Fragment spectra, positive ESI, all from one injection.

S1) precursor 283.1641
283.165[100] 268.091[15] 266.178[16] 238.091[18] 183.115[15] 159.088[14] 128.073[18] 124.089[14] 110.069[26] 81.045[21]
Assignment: Ion formula probably C14H23N2O4+. Another ion of the same compound would help confirm this. Observed at 52 s.

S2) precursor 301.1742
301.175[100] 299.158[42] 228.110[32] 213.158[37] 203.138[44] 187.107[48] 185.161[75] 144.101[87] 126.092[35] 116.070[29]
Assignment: Low-mass fragments fit 144.101 C7H14NO2+, 116.070 C5H10NO2+. Formula: undetermined. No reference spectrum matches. Observed at 53 s.

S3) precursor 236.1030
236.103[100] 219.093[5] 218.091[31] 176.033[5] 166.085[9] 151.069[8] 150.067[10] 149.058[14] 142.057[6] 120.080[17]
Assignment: Ion formula probably C11H14N3O3+. This scan alone may not settle the call. Observed at 56 s.

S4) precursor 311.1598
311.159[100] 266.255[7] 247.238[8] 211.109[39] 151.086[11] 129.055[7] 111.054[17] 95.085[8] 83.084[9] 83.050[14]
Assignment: Ion formula probably C15H23N2O5+. This spectrum alone may not be enough to confirm it. Observed at 58 s.

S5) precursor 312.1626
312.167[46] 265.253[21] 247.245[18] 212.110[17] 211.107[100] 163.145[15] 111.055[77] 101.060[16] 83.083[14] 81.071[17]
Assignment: Low-mass fragments fit 111.055 C5H7N2O+, 101.060 C5H9O2+. Formula: undetermined. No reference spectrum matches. Observed at 59 s.

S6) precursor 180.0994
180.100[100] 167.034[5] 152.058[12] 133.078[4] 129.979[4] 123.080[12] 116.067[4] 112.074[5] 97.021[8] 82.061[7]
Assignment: Ion formula probably C8H15NNaO2+. This scan alone may not settle the call. Observed at 62 s.

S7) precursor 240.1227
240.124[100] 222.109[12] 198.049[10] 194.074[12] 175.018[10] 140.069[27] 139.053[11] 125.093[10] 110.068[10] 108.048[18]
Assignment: Ion formula probably C12H18NO4+. Another ion of the same compound would help confirm this. Observed at 70 s.

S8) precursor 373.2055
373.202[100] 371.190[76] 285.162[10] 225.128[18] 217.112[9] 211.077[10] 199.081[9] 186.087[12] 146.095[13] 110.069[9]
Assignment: Formula: undetermined. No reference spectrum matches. Observed at 78 s.

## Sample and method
Sample origin: Homo sapiens
Mass spectrometer: maXis
Material: feces
Clinical group: liver cirrhosis
Extract: methanol-water (1:1)
Method: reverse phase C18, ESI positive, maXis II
Data set: twin study
Keywords: fecal, NAFLD, twins
